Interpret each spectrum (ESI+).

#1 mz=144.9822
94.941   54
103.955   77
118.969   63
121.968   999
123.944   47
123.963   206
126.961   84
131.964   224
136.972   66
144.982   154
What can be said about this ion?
Reads as inorganic or metal-containing ion. RT 490 s.

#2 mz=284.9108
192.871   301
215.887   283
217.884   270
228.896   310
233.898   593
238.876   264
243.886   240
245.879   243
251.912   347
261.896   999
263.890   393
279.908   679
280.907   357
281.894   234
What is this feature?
Reads as inorganic or metal-containing ion. RT 491 s.

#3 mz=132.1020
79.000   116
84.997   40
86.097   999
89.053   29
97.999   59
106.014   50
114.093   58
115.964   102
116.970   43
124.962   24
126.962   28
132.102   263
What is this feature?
[M+H]+ of C6H13NO2; a weak lead is Leucine, CC(C)CC(N)C(=O)O or something close to it. RT 491 s.
Possible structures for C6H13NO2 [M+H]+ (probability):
  Leucine, CC(C)CC(N)C(=O)O 0.50
  Isoleucine, CCC(C)C(N)C(=O)O 0.07
  something else 0.43
Annotated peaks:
  132.102 precursor
  86.097 C5H12N+ (CH2O2 lost)

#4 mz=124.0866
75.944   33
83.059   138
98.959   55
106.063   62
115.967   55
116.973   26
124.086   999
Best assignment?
Ion formula C6H10N3+; adduct and structure open. This scan alone may not settle the call. RT 491 s.

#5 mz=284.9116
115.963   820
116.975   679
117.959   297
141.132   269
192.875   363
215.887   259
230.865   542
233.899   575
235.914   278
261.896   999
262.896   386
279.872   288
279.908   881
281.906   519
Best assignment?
Reads as inorganic or metal-containing ion. RT 492 s.

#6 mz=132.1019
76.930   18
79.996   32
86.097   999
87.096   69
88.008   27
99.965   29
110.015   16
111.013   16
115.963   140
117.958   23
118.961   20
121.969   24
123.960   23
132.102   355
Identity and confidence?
[M+H]+ of C6H13NO2; a weak lead is Leucine, CC(C)CC(N)C(=O)O or something close to it. Likely class: Carboxylic acids and derivatives. RT 493 s.
Possible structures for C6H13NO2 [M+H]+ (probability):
  Leucine, CC(C)CC(N)C(=O)O 0.52
  Isoleucine, CCC(C)C(N)C(=O)O 0.07
  something else 0.41
Annotated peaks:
  132.102 precursor
  86.097 C5H12N+ (CH2O2 lost)

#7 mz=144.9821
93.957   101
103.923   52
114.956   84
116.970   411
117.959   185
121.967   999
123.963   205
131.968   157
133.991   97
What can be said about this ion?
Reads as inorganic or metal-containing ion. RT 493 s.

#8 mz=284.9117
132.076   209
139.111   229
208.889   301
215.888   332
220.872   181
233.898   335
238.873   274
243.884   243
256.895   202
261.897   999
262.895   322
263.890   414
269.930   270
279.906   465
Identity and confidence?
Reads as inorganic or metal-containing ion. RT 493 s.

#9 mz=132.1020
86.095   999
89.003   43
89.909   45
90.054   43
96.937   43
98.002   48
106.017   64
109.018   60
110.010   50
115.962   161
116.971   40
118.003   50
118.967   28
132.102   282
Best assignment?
Ion formula C6H14NO2+; adduct and structure open. This scan alone may not settle the call. RT 494 s.

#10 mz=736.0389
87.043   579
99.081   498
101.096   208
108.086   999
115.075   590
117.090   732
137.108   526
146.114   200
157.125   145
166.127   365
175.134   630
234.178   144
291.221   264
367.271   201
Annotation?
Small ions: 137.108 C8H13N2+. RT 496 s.

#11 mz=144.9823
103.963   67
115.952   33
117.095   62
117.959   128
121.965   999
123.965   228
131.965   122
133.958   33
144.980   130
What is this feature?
Reads as inorganic or metal-containing ion. RT 496 s.

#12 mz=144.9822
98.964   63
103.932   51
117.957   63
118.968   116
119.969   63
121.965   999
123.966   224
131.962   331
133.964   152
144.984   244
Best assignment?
Reads as inorganic or metal-containing ion. RT 497 s.

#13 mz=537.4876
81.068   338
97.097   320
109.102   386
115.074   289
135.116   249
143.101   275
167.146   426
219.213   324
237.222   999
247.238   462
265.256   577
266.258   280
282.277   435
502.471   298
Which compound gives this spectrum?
Best ion formula, uncertain: C34H65O4+. Some main peaks are unassigned, so the spectrum may be mixed. RT 497 s.

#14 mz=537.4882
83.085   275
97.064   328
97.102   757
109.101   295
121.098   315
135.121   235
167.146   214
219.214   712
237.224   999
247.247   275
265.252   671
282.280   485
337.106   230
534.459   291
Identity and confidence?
Best ion formula, uncertain: C34H65O4+. Some main peaks are unassigned, so the spectrum may be mixed. RT 498 s.

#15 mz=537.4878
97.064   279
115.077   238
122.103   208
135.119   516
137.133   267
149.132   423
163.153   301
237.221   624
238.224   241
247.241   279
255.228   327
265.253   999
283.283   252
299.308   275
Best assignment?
Best ion formula, uncertain: C34H65O4+. Some main peaks are unassigned, so the spectrum may be mixed. RT 500 s.

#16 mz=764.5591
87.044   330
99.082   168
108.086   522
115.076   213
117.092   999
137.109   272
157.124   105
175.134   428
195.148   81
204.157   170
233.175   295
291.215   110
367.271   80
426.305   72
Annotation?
Small ions: 117.092 C6H13O2+, 115.076 C6H11O2+, 87.044 C4H7O2+. RT 505 s.

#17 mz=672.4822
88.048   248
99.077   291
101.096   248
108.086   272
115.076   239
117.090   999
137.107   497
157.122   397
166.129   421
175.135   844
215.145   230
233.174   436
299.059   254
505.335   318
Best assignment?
Small ions: 137.107 C8H13N2+, 115.076 C6H11O2+. RT 505 s.

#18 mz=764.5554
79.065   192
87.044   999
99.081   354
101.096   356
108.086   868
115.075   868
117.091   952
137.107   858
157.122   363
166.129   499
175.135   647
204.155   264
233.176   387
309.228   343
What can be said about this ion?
Small ions: 137.107 C8H13N2+, 99.081 C6H11O+, 87.044 C4H7O2+. RT 507 s.

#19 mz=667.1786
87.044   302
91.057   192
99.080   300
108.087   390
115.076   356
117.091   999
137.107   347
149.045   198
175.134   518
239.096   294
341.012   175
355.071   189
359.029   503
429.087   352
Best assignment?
Reads as siloxane background ion. This scan alone may not settle the call. RT 509 s.

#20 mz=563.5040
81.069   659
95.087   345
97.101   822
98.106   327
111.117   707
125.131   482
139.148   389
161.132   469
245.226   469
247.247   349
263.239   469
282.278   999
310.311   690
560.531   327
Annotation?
Best ion formula, uncertain: C36H67O4+. This scan alone may not settle the call. Some main peaks are unassigned, so the spectrum may be mixed. RT 511 s.

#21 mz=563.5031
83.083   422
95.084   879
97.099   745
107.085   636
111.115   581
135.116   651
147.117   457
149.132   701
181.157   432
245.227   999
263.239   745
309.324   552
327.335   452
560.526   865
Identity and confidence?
Ion formula C36H67O4+; adduct and structure open. This scan alone may not settle the call. Some main peaks are unassigned, so the spectrum may be mixed. RT 511 s.

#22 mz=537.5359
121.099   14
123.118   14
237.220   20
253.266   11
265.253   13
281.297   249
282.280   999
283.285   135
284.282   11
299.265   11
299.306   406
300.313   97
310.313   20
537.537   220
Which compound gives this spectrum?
[M+H]+ of C34H68N2O2; a weak lead is N-[2-(hexadecanoylamino)ethyl]hexadecanamide, CCCCCCCCCCCCCCCC(=O)NCCNC(=O)CCCCCCCCCCCCCCC or something close to it. Likely class: Fatty Acyls. RT 513 s.
Possible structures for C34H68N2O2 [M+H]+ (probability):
  N-[2-(hexadecanoylamino)ethyl]hexadecanamide, CCCCCCCCCCCCCCCC(=O)NCCNC(=O)CCCCCCCCCCCCCCC 0.68
  something else 0.32
Annotated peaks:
  537.537 precursor
  299.306 C18H39N2O+
  282.280 C18H36NO+

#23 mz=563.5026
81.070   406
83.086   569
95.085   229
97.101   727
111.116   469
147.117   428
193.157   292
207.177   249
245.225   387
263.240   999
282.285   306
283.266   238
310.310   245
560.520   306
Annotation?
Ion formula C36H67O4+; adduct and structure open. This scan alone may not settle the call. RT 513 s.

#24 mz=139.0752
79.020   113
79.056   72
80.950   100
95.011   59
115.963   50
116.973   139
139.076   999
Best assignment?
Best ion formula, uncertain: C8H11O2+. This scan alone may not settle the call. RT 514 s.

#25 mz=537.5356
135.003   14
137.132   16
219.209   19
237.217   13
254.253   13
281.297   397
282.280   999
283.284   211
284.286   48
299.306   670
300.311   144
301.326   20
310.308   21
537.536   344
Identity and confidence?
[M+H]+ of C34H68N2O2; a weak lead is N-[2-(hexadecanoylamino)ethyl]hexadecanamide, CCCCCCCCCCCCCCCC(=O)NCCNC(=O)CCCCCCCCCCCCCCC or something close to it. Likely class: Fatty Acyls. This scan alone may not settle the call. RT 515 s.
Possible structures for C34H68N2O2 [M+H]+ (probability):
  N-[2-(hexadecanoylamino)ethyl]hexadecanamide, CCCCCCCCCCCCCCCC(=O)NCCNC(=O)CCCCCCCCCCCCCCC 0.59
  something else 0.41
Annotated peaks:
  537.536 precursor
  299.306 C18H39N2O+
  282.280 C18H36NO+

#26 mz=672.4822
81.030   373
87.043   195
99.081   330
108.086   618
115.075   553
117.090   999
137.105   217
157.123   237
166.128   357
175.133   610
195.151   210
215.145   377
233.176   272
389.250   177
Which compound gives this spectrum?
Small ions: 157.123 C9H17O2+, 99.081 C6H11O+, 87.043 C4H7O2+. RT 515 s.

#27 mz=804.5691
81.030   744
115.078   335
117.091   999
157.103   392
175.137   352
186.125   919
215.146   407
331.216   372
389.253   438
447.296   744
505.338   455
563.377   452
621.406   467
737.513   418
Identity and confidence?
Small ions: 117.091 C6H13O2+. RT 516 s.

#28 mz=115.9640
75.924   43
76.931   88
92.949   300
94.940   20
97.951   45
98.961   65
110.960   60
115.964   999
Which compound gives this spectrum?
Reads as inorganic or metal-containing ion. RT 517 s.

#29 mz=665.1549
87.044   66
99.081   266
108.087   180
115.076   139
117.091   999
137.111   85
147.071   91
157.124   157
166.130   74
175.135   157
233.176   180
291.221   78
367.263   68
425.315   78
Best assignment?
Small ions: 115.076 C6H11O2+, 99.081 C6H11O+, 87.044 C4H7O2+. RT 519 s.

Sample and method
Organism: Homo sapiens
Instrument: maXis
Preparation in this study: Stool extracted with 90% ethanol, diluted 2x, injected in 50% methanol; C18 reversed-phase UHPLC, Bruker maXis Impact QTOF, positive mode LC-MS/MS.
Cesarean delivery: No
Extract: 90% ethanol
Material: stool
Clinical group: rotavirus vaccine responder
Treatment: antibiotic use: <6 months
Project: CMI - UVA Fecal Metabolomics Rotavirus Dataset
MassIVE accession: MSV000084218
